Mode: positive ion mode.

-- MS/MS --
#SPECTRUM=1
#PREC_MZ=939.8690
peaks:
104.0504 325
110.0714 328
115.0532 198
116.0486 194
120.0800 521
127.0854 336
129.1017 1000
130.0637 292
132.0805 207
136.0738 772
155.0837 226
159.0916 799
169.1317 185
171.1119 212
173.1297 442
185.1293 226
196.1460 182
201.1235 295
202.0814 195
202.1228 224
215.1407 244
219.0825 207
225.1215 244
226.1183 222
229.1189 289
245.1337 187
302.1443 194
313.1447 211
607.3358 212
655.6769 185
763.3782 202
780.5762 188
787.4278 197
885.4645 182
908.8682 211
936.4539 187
By mass alone: 132.0805 C9H10N+, 104.0504 C7H6N+. Formula: undetermined. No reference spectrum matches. RT = 6.9 min

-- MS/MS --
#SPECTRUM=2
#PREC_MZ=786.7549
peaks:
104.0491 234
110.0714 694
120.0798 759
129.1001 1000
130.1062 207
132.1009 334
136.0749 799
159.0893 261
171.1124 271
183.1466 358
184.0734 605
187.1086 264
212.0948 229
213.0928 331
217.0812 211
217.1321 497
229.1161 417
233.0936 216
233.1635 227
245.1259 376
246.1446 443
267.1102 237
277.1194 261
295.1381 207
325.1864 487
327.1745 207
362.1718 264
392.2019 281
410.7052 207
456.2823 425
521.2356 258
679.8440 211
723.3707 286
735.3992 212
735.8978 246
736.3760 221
By mass alone: 104.0491 C7H6N+. Formula: undetermined. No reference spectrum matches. RT = 6.6 min

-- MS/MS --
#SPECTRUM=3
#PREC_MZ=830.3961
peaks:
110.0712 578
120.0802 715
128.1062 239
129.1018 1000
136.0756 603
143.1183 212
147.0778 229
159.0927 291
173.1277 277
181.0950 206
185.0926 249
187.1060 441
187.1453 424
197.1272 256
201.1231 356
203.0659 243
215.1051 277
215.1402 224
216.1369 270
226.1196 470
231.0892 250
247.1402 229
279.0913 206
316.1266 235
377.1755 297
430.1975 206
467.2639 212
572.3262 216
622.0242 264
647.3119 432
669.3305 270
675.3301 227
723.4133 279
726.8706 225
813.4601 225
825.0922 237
By mass alone: 143.1183 C7H15N2O+. Formula: undetermined. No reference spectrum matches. RT = 6.4 min

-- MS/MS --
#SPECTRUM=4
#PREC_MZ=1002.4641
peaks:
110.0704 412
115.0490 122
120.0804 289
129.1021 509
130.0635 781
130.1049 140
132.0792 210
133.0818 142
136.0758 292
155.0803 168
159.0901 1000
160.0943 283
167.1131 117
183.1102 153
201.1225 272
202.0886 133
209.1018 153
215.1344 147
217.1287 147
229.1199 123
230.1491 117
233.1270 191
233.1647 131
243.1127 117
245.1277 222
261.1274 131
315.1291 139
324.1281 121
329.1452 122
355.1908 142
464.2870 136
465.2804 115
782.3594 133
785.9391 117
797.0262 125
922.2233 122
By mass alone: 115.0490 C4H7N2O2+. Formula: undetermined. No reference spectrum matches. RT = 6.5 min

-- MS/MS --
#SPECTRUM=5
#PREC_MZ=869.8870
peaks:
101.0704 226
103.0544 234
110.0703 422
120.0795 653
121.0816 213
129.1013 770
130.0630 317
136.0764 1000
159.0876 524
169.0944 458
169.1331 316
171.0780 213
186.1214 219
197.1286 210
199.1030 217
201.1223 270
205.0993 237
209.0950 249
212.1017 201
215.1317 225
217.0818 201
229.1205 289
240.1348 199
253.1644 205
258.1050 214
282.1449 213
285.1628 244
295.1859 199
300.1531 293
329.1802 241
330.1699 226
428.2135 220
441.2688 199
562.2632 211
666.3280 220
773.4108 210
By mass alone: 136.0764 C8H10NO+, 103.0544 C8H7+, 101.0704 C4H9N2O+. Formula: undetermined. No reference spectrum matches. RT = 6.8 min

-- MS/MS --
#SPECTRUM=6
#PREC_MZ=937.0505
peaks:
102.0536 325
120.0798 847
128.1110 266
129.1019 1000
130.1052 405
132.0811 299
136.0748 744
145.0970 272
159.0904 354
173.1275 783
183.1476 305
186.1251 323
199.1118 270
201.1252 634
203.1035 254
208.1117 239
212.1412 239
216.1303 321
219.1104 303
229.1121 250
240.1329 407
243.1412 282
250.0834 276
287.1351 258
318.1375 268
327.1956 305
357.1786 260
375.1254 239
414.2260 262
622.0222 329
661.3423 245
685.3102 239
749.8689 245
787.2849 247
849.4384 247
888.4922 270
By mass alone: 132.0811 C9H10N+, 102.0536 C4H8NO2+. Formula: undetermined. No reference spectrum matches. RT = 6.8 min

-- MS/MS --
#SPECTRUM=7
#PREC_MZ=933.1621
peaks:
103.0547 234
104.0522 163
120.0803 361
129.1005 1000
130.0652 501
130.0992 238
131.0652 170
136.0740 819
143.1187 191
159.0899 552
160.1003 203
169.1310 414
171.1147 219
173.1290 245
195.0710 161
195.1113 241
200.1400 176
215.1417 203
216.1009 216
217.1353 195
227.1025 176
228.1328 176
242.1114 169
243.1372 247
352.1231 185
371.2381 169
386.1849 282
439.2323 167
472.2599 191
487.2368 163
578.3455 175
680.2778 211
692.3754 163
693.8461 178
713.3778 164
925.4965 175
By mass alone: 143.1187 C7H15N2O+, 130.0652 C9H8N+, 103.0547 C8H7+. Formula: undetermined. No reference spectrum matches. RT = 6.8 min

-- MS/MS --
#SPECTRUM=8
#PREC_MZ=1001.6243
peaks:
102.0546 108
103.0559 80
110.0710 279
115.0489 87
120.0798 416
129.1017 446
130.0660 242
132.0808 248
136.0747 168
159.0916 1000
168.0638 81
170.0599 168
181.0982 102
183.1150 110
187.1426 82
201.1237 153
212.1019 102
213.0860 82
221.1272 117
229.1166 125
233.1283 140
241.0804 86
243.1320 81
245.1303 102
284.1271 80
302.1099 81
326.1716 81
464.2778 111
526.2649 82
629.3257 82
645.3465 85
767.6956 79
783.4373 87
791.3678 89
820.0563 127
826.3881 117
By mass alone: 132.0808 C9H10N+, 130.0660 C9H8N+, 115.0489 C4H7N2O2+, 102.0546 C4H8NO2+. Formula: undetermined. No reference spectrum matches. RT = 6.5 min

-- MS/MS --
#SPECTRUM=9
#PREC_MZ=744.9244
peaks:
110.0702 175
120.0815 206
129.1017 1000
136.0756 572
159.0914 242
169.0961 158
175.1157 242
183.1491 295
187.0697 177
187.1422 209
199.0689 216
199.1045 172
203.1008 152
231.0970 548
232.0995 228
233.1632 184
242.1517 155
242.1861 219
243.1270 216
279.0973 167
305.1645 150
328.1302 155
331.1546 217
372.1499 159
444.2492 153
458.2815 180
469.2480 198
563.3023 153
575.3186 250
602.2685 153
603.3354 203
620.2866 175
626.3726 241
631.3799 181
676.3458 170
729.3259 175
Formula: undetermined. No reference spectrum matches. RT = 6.3 min

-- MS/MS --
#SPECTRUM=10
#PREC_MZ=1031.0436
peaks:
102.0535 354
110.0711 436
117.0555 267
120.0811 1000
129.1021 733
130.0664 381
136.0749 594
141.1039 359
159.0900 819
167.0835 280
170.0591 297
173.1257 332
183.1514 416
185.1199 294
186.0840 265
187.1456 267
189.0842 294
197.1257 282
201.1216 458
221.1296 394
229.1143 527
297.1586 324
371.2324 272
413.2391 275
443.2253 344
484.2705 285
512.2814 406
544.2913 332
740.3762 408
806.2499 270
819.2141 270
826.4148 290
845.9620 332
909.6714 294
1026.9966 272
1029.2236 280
By mass alone: 102.0535 C4H8NO2+. Formula: undetermined. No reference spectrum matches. RT = 6.8 min

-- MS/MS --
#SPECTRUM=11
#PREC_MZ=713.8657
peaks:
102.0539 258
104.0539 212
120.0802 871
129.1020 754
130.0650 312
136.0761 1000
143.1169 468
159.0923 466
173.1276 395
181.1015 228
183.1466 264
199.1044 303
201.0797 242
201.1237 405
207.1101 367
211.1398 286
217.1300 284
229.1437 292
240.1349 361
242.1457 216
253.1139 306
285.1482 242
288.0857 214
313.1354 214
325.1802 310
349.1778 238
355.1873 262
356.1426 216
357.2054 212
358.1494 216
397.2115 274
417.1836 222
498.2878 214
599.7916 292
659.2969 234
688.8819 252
By mass alone: 136.0761 C8H10NO+, 130.0650 C9H8N+, 102.0539 C4H8NO2+. Formula: undetermined. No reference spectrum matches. RT = 6.8 min

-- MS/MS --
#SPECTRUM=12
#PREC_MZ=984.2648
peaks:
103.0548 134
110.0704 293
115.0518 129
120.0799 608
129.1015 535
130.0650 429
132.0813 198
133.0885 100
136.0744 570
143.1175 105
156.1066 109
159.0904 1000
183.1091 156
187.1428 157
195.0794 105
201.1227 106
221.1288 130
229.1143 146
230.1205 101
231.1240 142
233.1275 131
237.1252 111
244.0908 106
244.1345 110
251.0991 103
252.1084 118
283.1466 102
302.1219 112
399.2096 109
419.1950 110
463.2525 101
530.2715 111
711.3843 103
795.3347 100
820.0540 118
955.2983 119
By mass alone: 132.0813 C9H10N+, 130.0650 C9H8N+, 103.0548 C8H7+. Formula: undetermined. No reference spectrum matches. RT = 6.5 min

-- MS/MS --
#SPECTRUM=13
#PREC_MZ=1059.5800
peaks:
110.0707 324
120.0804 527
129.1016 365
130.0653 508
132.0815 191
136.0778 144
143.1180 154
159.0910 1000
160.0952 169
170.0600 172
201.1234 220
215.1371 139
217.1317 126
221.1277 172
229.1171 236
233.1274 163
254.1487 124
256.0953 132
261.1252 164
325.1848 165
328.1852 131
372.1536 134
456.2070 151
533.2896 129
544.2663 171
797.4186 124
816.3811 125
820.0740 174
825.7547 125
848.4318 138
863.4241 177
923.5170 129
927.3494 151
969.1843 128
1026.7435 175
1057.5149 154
By mass alone: 159.0910 C10H11N2+, 132.0815 C9H10N+, 130.0653 C9H8N+. Formula: undetermined. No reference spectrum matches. RT = 6.5 min

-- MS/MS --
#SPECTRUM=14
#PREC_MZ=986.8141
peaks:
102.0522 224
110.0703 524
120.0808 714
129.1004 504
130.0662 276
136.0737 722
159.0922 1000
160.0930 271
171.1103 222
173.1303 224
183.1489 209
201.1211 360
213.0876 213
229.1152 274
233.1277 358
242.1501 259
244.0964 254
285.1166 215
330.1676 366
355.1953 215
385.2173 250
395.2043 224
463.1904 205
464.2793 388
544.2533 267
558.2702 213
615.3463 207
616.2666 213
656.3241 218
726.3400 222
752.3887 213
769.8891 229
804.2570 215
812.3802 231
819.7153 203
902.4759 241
Best ion formula, uncertain: C64H108NO6+. RT = 6.7 min

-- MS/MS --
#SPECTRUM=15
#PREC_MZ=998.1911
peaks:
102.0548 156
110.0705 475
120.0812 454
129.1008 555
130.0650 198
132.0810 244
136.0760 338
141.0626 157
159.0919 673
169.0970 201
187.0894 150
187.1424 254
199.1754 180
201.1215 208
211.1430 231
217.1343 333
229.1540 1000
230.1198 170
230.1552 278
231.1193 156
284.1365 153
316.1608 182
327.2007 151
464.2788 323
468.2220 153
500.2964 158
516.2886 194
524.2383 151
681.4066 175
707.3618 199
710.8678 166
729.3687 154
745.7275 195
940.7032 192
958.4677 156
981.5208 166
By mass alone: 136.0760 C8H10NO+, 132.0810 C9H10N+, 130.0650 C9H8N+, 102.0548 C4H8NO2+. Formula: undetermined. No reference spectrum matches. RT = 6.7 min

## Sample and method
Species: Mus musculus
Acquired on: maXis
Preparation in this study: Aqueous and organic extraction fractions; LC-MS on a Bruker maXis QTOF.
Sample: extract: aqueous
Study: Mouse dataset
Tags: Mouse
